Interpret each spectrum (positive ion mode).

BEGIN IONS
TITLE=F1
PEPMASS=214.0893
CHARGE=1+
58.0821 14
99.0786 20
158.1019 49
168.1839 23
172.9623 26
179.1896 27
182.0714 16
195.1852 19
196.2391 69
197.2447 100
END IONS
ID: Unassigned. Retention time: 649 s.

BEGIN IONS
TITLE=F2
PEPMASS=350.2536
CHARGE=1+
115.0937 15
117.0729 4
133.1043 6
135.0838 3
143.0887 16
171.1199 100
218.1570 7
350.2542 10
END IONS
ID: Candidate ion formulas, none certain: C21H36NOS+, score 0.39. Retention time: 656 s.

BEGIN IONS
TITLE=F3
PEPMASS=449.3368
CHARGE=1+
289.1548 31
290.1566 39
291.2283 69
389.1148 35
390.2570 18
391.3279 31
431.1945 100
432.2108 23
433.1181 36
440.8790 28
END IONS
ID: Best ion formula, uncertain: C26H45N2O4+. This scan alone may not settle the call. Much of the strong signal is not assigned to this ion. Retention time: 688 s.

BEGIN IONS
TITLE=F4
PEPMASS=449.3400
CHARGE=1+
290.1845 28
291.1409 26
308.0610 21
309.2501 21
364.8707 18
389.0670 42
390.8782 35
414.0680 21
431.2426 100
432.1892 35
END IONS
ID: Best ion formula, uncertain: C26H45N2O4+. This scan alone may not settle the call. Much of the strong signal is not assigned to this ion. Retention time: 662 s.

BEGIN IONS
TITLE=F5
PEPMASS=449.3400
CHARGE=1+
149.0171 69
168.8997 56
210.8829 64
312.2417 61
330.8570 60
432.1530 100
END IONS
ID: Best ion formula, uncertain: C26H45N2O4+. This scan alone may not settle the call. Retention time: 661 s.

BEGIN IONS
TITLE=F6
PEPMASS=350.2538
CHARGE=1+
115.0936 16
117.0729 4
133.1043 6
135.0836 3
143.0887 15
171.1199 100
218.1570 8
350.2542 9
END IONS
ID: Candidate ion formulas, none certain: C21H36NOS+, score 0.30. Retention time: 619 s.

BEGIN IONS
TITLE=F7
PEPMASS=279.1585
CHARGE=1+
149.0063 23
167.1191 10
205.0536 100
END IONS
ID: The ion is C16H23O4+. This scan alone may not settle the call. Much of the strong signal is not assigned to this ion. Retention time: 700 s.

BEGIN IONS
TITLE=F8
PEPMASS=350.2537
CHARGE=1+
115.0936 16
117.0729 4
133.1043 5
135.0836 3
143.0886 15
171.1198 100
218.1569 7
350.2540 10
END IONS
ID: Candidate ion formulas, none certain: C21H36NOS+, score 0.36. Retention time: 695 s.

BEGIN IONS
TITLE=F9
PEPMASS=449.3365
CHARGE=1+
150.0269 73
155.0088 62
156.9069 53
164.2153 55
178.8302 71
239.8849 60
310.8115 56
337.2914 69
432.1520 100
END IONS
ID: Best ion formula, uncertain: C26H45N2O4+. This scan alone may not settle the call. Retention time: 670 s.

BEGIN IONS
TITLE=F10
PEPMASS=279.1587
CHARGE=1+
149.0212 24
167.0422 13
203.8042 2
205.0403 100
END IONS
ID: The ion is C16H23O4+. This scan alone may not settle the call. Much of the strong signal is not assigned to this ion. Retention time: 713 s.

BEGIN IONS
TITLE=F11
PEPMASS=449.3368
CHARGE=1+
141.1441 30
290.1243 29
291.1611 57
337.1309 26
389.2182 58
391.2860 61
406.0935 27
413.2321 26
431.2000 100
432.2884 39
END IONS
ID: Best ion formula, uncertain: C26H45N2O4+. This scan alone may not settle the call. Much of the strong signal is not assigned to this ion. Retention time: 678 s.

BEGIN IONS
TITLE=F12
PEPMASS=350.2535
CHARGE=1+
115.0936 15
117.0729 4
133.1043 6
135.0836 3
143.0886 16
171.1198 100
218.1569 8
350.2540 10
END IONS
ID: Candidate ion formulas, none certain: C21H36NOS+, score 0.45. Retention time: 680 s.

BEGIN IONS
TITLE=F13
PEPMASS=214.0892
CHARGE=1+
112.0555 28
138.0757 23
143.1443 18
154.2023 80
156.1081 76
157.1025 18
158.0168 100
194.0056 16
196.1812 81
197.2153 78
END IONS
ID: Not annotated. Retention time: 621 s.

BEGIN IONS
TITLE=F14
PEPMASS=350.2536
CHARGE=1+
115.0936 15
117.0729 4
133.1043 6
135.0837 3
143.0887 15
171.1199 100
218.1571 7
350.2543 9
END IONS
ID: Candidate ion formulas, none certain: C21H36NOS+, score 0.40. Retention time: 638 s.

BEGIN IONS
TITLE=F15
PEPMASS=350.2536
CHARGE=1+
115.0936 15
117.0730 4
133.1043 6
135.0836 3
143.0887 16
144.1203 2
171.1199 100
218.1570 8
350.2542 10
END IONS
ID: Candidate ion formulas, none certain: C21H36NOS+, score 0.36. Retention time: 647 s.

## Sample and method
Instrument: LTQ Velos ETD
Study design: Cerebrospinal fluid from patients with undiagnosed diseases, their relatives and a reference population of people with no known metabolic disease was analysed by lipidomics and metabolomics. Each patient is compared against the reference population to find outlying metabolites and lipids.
Run details: method: LC-MS/MS lipidomics, positive mode; run type: blank
Dataset: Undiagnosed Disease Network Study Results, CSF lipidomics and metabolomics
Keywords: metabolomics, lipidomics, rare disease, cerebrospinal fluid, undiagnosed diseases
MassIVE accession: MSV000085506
